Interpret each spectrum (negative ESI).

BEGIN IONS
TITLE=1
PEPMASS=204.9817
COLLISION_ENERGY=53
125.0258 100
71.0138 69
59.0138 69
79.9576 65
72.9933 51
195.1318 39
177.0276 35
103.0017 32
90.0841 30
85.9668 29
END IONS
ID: Ion formula C6H5O6S-; adduct and structure open. A better scan would help confirm this. The spectrum may be mixed. RT 104 s.

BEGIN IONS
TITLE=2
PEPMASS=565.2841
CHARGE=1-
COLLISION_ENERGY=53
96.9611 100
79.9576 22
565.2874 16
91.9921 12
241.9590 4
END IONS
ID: Ranked ion formulas (unconfirmed): C30H47O6P2-, score 0.16. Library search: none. RT 48 s.

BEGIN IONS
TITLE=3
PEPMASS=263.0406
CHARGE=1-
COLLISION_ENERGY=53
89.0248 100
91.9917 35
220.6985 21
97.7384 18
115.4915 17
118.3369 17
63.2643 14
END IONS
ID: Ion formula probably C9H11O9-. A better scan would help confirm this. RT 101 s.

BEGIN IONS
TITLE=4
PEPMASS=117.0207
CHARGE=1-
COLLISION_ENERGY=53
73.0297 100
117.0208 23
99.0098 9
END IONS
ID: Likely inorganic or metal-containing ion. A better scan would help confirm this. RT 110 s.

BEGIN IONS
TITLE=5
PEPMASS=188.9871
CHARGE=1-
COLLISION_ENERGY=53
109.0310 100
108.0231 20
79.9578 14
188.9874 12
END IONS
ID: C6H5O5S-; most likely C6H6O5S as [M-H]-. No structure assigned. RT 91 s.

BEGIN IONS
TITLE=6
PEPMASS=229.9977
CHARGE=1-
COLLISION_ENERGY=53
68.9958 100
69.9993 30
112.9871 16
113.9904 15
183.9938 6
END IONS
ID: Ion formula C4H3F6O4-; adduct and structure open. The selected precursor is its M+1 isotope peak. RT 74 s.

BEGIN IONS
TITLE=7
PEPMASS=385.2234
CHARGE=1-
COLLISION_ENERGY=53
385.2237 100 C20H33O7- (precursor)
75.0090 54 C2H3O3-
85.0300 29 C4H5O2-
91.9893 21
71.0141 16 C3H3O2-
55.0188 13 C3H3O-
68.9983 12 C3HO2-
79.9578 12
91.9951 11
72.9933 11 C2HO3-
57.0345 10 C3H5O-
87.0094 8 C3H3O3-
269.9637 7
209.0244 7
END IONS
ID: Ion formula probably C20H33O7-. RT 61 s.

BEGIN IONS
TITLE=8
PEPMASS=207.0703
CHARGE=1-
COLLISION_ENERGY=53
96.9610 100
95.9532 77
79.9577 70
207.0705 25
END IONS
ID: Likely inorganic or metal-containing ion. RT 55 s.

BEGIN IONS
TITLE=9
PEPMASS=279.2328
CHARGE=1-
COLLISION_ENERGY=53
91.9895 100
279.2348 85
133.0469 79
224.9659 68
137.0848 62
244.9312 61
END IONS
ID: Ion formula probably C18H31O2-. Another ion of the same compound would help confirm this. Much of the strong signal is not assigned to this ion. RT 72 s.

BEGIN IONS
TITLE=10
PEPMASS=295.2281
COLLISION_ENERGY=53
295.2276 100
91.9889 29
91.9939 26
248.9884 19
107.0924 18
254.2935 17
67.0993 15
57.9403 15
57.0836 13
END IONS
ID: Ion formula probably C18H31O3-. A better scan would help confirm this. RT 58 s.

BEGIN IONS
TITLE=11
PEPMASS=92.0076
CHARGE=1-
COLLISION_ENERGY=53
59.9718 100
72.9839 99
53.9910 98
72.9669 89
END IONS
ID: Likely inorganic or metal-containing ion. RT 108 s.

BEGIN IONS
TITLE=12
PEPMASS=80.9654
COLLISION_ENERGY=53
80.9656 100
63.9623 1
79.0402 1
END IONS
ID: Ion formula probably HO3S-. Possibly formed in the source. RT 91 s.

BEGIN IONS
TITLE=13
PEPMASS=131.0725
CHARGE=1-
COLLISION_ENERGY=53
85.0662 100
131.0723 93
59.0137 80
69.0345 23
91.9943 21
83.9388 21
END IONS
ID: Losses from the precursor: CH2O2 to 85.0662. Small ions: 85.0662 C5H9O-, 69.0345 C4H5O-, 59.0137 C2H3O2-. No confident formula. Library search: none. RT 78 s.

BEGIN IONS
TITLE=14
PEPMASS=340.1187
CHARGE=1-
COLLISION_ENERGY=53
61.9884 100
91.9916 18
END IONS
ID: Ranked ion formulas (unconfirmed): C19H18NO5-, score 0.73. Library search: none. RT 68 s.

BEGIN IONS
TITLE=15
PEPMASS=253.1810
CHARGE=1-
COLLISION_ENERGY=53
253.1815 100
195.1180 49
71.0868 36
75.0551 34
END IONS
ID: Ion formula probably C15H25O3-. RT 71 s.

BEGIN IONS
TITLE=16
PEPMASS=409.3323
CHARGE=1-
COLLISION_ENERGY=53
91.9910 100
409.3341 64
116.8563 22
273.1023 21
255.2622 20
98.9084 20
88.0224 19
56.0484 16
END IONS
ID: Ion formula probably C25H45O4-. A better scan would help confirm this. RT 48 s.

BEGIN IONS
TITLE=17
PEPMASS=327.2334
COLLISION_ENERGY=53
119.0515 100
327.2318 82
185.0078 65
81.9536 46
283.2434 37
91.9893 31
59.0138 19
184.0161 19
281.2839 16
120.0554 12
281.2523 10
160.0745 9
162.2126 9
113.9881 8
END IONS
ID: Losses from the precursor: CO2 to 283.2434. Small ions: 59.0138 C2H3O2-. No confident formula. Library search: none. RT 54 s.

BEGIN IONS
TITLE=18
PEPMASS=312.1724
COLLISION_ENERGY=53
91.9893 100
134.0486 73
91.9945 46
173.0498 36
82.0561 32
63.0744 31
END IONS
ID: Ion formula probably C17H27O3S-. The selected precursor is its M+1 isotope peak. RT 61 s.

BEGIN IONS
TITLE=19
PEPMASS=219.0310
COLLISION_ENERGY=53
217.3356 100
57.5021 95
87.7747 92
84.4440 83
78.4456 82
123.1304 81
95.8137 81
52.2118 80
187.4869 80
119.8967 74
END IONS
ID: Likely inorganic or metal-containing ion. A better scan would help confirm this. RT 71 s.

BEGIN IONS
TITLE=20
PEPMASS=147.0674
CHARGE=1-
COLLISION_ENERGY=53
59.0138 100 C2H3O2- loss of C4H8O2
147.0676 44 C6H11O4- (precursor)
71.0505 26 C4H7O- loss of C2H4O3
57.0344 14 C3H5O- loss of C3H6O3
91.9921 7
66.9145 5
END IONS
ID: Ion formula probably C6H11O4-. RT 95 s.
Ranked candidates for C6H12O4 [M-H]-: Mevalonate, CC(O)(CCO)CC(=O)O, p=0.18 | hex-4-ene-1,2,3,4-tetrol, CC=C(O)C(O)C(O)CO, p=0.03 | not listed, p=0.79

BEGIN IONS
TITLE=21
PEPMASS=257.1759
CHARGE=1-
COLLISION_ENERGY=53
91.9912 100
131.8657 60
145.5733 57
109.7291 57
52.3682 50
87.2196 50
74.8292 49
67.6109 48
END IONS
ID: Ion formula probably C14H25O4-. A better scan would help confirm this. Much of the strong signal is not assigned to this ion. RT 72 s.

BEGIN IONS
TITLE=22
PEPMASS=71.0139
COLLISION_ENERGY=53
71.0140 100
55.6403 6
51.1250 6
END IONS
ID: Ion formula C3H3O2-; adduct and structure open. A better scan would help confirm this. RT 108 s.

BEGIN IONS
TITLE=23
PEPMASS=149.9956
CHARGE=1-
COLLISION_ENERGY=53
149.9961 100 C3H5NO4P- (precursor)
106.0061 60
91.9917 22
122.0009 22 C2H5NO3P- loss of CO
END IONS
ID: Ion formula probably C3H5NO4P-. RT 107 s.

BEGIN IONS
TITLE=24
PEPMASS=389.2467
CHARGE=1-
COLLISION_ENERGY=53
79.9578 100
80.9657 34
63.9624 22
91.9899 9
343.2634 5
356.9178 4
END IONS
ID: Ranked ion formulas (unconfirmed): C19H37N2O4S-, score 0.22. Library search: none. RT 58 s.

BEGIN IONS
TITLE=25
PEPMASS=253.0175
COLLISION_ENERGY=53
80.9656 100 HO3S-
91.9905 11
79.9578 8
END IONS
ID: Tentatively menadione sulfonic acid, CC1(S(=O)(=O)O)CC(=O)c2ccccc2C1=O (C11H10O5S, [M-H]-). Likely class: Naphthalenes. RT 101 s.
Ranked candidates for C11H10O5S [M-H]-: menadione sulfonic acid, CC1(S(=O)(=O)O)CC(=O)c2ccccc2C1=O, p=0.67 | (2-methyl-1,4-dioxo-3H-naphthalen-2-yl) hydrogen sulfite, CC1(OS(=O)O)CC(=O)c2ccccc2C1=O, p=0.03 | not listed, p=0.30

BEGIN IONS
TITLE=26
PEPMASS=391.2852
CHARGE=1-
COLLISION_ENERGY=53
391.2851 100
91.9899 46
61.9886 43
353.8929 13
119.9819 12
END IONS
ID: Ion formula probably C24H39O4-. RT 78 s.

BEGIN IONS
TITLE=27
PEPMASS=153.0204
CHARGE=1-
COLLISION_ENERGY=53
109.0309 100
153.0208 80 C7H5O4- (precursor)
67.0190 58 C4H3O- loss of C3H2O3
65.0397 41 C5H5- loss of C2O4
91.0197 35
135.0101 27
65.0033 5 C4HO- loss of C3H4O3
END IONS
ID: C7H5O4-; most likely C7H6O4 as [M-H]-. No structure assigned. RT 88 s.
Ranked candidates for C7H6O4 [M-H]-: 3,5-dihydroxybenzoic acid, O=C(O)c1cc(O)cc(O)c1, p=0.13 | 2,4-Dihydroxybenzoic acid, O=C(O)c1ccc(O)cc1O, p=0.08 | 2,6-Dihydroxybenzoic acid, O=C(O)c1c(O)cccc1O, p=0.07 | not listed, p=0.72

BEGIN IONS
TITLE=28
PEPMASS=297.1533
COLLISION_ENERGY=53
183.0131 100 C8H7O3S-
119.0516 72
297.1534 51 C16H25O3S- (precursor)
79.9577 44
197.0288 7 C9H9O3S-
133.0674 5
END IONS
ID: Tentatively 4-decan-3-ylbenzenesulfonic acid, CCCCCCCC(CC)c1ccc(S(=O)(=O)O)cc1 or a related isomer (C16H26O3S, [M-H]-). RT 58 s.
Ranked candidates for C16H26O3S [M-H]-: 4-decan-3-ylbenzenesulfonic acid, CCCCCCCC(CC)c1ccc(S(=O)(=O)O)cc1, p=0.26 | 4-decan-5-ylbenzenesulfonic acid, CCCCCC(CCCC)c1ccc(S(=O)(=O)O)cc1, p=0.13 | C10-LAS, CCCCCCC(CCC)c1ccc(S(=O)(=O)O)cc1, p=0.10 | 4-decan-2-ylbenzenesulfonic acid, CCCCCCCCC(C)c1ccc(S(=O)(=O)O)cc1, p=0.09 | not listed, p=0.42

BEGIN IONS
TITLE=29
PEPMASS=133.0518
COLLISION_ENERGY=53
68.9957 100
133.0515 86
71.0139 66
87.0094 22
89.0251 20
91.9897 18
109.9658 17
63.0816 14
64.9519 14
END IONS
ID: Losses from the precursor: C2H6O to 87.0094. Small ions: 71.0139 C3H3O2-. No confident formula. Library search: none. RT 101 s.

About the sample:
Sample origin: Mus musculus
MS platform: Thermo Q Exactive Orbitrap
Preparation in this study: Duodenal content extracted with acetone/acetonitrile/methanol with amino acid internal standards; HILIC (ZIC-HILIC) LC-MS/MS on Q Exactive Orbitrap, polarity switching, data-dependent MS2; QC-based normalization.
Treatment: vehicle (saline)
Material: duodenum intestinal content
Time: 4 h after injection
Sample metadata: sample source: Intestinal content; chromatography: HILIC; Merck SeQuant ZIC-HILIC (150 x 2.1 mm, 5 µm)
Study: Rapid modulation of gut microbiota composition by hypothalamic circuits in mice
